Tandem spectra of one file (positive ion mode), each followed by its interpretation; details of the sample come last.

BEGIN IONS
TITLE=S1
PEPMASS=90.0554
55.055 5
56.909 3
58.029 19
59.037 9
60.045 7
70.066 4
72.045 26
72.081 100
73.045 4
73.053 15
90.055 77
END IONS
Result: Best ion formula, uncertain: C3H8NO2+. Elutes at 591 s.

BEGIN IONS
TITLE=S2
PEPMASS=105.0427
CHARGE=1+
55.019 18
64.019 100 C4H2N+ (C2H3N lost)
95.050 5
105.045 72 precursor
END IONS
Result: Best ion formula, uncertain: C6H5N2+. Elutes at 592 s.

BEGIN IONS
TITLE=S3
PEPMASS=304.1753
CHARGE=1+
69.034 11 C4H5O+
91.055 10 C7H7+
106.056 2
113.060 100 C6H9O2+
125.838 2
155.984 2
END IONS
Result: Likely C=C(C)C(=O)OCCOCCOCCOC(=O)C(=C)C (C14H22O6, [M+NH4]+). Class: Carboxylic acids and derivatives. Elutes at 593 s.
Structure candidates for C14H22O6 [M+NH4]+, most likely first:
- C=C(C)C(=O)OCCOCCOCCOC(=O)C(=C)C: 0.75
- none of these: 0.25

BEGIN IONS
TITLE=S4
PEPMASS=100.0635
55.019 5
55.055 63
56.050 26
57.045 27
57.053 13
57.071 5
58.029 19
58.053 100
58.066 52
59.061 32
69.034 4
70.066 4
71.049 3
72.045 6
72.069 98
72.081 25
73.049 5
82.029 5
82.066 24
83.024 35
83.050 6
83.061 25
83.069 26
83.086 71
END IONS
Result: Precursor loses CO to 72.069, C2H2O to 58.053. By mass alone: 83.061 C4H7N2+, 72.045 C3H6NO+, 59.061 C2H7N2+, 58.066 C3H8N+, 58.029 C2H4NO+, 57.045 C2H5N2+, 56.050 C3H6N+, 55.055 C4H7+, 55.019 C3H3O+. Formula: undetermined. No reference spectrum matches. Elutes at 588 s.

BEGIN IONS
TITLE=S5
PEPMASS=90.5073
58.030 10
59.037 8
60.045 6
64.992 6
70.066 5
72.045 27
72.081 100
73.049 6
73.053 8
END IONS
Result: Formula: undetermined. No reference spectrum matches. Elutes at 579 s.

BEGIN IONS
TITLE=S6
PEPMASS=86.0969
55.019 7
55.055 1
56.050 2
57.058 6
58.066 54 C3H8N+ (C2H4 lost)
59.069 4
67.054 1
68.050 9
69.034 6
69.054 8
69.058 9
69.070 23 C5H9+ (NH3 lost)
70.066 2
71.061 5
71.073 8
71.944 1
86.097 100 precursor
END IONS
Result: Ion C5H12N+, likely [M+H]+ of C5H11N; structure open. Elutes at 586 s.
Structure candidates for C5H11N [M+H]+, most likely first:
- pentan-3-imine, CCC(=N)CC: 0.06
- pentan-2-imine, CCCC(C)=N: 0.04
- none of these: 0.90

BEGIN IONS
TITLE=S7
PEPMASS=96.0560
54.035 56 C3H4N+ (CH2N2 lost)
55.030 32 C2H3N2+ (C2H3N lost)
55.038 8
55.042 17
56.050 4 C3H6N+ (CN2 lost)
67.030 2 C3H3N2+ (CH3N lost)
68.050 19
69.045 25 C3H5N2+ (HCN lost)
69.053 7
79.055 2
80.050 3
81.045 61
81.058 12
96.056 100 precursor
END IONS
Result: Best ion formula, uncertain: C4H6N3+. Elutes at 590 s.
Structure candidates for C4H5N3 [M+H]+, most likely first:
- 2-aminopyrimidine, Nc1ncccn1: 0.14
- none of these: 0.86

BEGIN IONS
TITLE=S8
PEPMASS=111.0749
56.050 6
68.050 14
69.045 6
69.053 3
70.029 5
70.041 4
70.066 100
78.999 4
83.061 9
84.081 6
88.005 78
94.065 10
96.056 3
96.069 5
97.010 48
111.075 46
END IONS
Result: Formula: undetermined. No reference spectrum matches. Elutes at 583 s.

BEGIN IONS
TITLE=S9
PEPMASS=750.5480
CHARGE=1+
69.080 2
103.109 2
107.049 17 C7H7O+
108.053 3
147.081 3 C10H11O+
163.112 32 C11H15O+
164.115 4
233.880 2
243.215 3
282.824 3
316.299 3 C20H39NNa+
320.255 5 C18H35NNaO2+
415.172 3
416.174 5
471.233 3
496.326 5
544.895 3
602.512 3 C36H69NNaO4+
750.547 100 precursor
END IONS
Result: Likely the lipid HexCer 35:2;O3 (C41H77NO9, [M+Na]+). Another ion of the same compound would help confirm this. Elutes at 576 s.

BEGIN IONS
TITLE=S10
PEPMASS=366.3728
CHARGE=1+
55.055 26 C4H7+
57.071 49 C4H9+
67.055 16 C5H7+
69.071 51 C5H9+
71.086 24 C5H11+
79.055 4 C6H7+
81.070 26 C6H9+
83.086 55 C6H11+
85.102 15 C6H13+
86.060 6 C4H8NO+
93.070 15 C7H9+
95.086 25 C7H11+
97.065 6 C6H9O+
97.101 38 C7H13+
100.076 16 C5H10NO+
107.086 7 C8H11+
109.101 16 C8H13+
111.081 6 C7H11O+
111.117 12 C8H15+
114.092 7 C6H12NO+
121.101 13 C9H13+
123.117 6 C9H15+
125.097 4 C8H13O+
135.117 14 C10H15+
149.132 6 C11H17+
331.336 20 C24H43+ (H2O + NH3 lost)
349.345 32
366.372 100 precursor
END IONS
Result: Ion C24H48NO+, likely [M+H]+ of C24H47NO; structure open. Elutes at 582 s.

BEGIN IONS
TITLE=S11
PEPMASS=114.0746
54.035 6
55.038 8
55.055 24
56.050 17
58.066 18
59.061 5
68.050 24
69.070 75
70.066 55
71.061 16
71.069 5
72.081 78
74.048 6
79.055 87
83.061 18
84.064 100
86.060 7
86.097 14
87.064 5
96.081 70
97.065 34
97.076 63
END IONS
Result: Precursor loses CH2O to 84.064. Formula: undetermined. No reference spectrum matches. Elutes at 583 s.

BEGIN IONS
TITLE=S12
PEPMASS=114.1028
54.035 4 C3H4N+ (C2H8N2 lost)
55.038 4
55.055 7 C4H7+ (CH5N3 lost)
56.050 6 C3H6N+ (C2H6N2 lost)
58.066 6 C3H8N+ (C2H4N2 lost)
59.061 4 C2H7N2+ (C3H5N lost)
60.056 2
67.055 2
68.050 7 C4H6N+ (CH6N2 lost)
69.070 19
70.066 24 C4H8N+ (CH4N2 lost)
71.061 7 C3H7N2+ (C2H5N lost)
72.045 2
72.081 32 C4H10N+ (CH2N2 lost)
74.048 2
79.055 22
80.050 2
83.061 10 C4H7N2+ (CH5N lost)
84.058 6
84.064 34
86.060 3
86.097 3
91.001 2
96.064 4
96.081 18
97.066 6
97.076 30 C5H9N2+ (NH3 lost)
114.103 100 precursor
END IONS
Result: The ion is C5H12N3+. Elutes at 593 s.

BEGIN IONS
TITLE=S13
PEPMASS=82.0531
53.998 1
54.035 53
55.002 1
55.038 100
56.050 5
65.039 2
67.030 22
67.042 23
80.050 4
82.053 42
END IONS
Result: By mass alone: 67.030 C3H3N2+, 54.035 C3H4N+. Formula: undetermined. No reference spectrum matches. Elutes at 595 s.

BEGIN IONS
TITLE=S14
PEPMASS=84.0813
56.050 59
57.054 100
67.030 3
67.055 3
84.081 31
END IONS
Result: Ion C5H10N+, likely [M+H]+ of C5H9N; structure open. Elutes at 587 s.

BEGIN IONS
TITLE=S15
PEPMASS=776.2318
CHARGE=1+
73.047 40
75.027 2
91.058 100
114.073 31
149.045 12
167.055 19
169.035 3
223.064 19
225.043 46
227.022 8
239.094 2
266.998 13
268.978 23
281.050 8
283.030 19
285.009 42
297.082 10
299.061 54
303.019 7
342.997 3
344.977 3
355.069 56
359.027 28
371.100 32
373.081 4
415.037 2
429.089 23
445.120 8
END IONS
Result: Reads as siloxane background ion. Elutes at 591 s.

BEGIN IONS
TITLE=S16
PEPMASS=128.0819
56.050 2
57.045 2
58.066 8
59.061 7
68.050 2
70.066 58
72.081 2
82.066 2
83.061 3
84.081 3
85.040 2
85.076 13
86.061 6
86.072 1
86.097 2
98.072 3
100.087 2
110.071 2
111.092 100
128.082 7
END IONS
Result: Best ion formula, uncertain: C5H10N3O+. Much of the strong signal is not assigned to this ion. Elutes at 584 s.

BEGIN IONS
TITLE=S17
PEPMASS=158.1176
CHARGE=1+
56.050 28 C3H6N+
57.071 14 C4H9+
58.066 4 C3H8N+
59.061 21
69.070 19 C5H9+ (C3H7NO2 lost)
70.066 18 C4H8N+ (C4H8O2 lost)
71.061 4
72.081 4 C4H10N+ (C4H6O2 lost)
73.040 2
73.077 2
75.056 3
86.097 86 C5H12N+ (C3H4O2 lost)
87.056 93
98.072 3
99.056 4
99.092 2
100.076 12 C5H10NO+ (C3H6O lost)
101.071 3
102.055 28 C4H8NO2+ (C4H8 lost)
102.092 34 C5H12NO+ (C3H4O lost)
111.092 3
112.076 2
112.087 3
112.112 100 C7H14N+ (CH2O2 lost)
130.123 9 C7H16NO+ (CO lost)
131.061 2
141.102 3
158.118 23 precursor
END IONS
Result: Ion C8H16NO2+, likely [M+H]+ of C8H15NO2; structure open. Elutes at 593 s.
Structure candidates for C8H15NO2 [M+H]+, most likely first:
- 2-(ethenylamino)-4-methylpentanoic acid, C=CNC(CC(C)C)C(=O)O: 0.13
- 2-methyl-4-(2-methylpropyl)-1,3-oxazolidin-5-one, CC(C)CC1NC(C)OC1=O: 0.04
- none of these: 0.83

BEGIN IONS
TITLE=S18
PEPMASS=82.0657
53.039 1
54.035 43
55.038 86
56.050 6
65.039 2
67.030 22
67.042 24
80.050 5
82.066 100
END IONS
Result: Ion C5H8N+, likely [M+H]+ of C5H7N; structure open. Elutes at 594 s.

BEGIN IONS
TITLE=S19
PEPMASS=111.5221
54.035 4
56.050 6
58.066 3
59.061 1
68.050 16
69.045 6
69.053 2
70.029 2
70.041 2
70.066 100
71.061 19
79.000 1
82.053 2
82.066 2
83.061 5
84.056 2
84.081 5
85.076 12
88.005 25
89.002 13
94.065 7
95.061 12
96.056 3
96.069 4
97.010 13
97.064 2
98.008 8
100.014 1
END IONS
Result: Formula: undetermined. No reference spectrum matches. Elutes at 588 s.

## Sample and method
MS platform: Q Exactive Plus
Run details: material: backyard soil; state: CA; extract: methanol/dichloromethane/ethyl acetate/acetonitrile 1:1:1:1; method: C18 reverse phase, positive mode, Q Exactive Plus; setting: city: San Clemente
Study: Universtiy of Oklahoma USA soils 2019
Tags: soil, citizen science
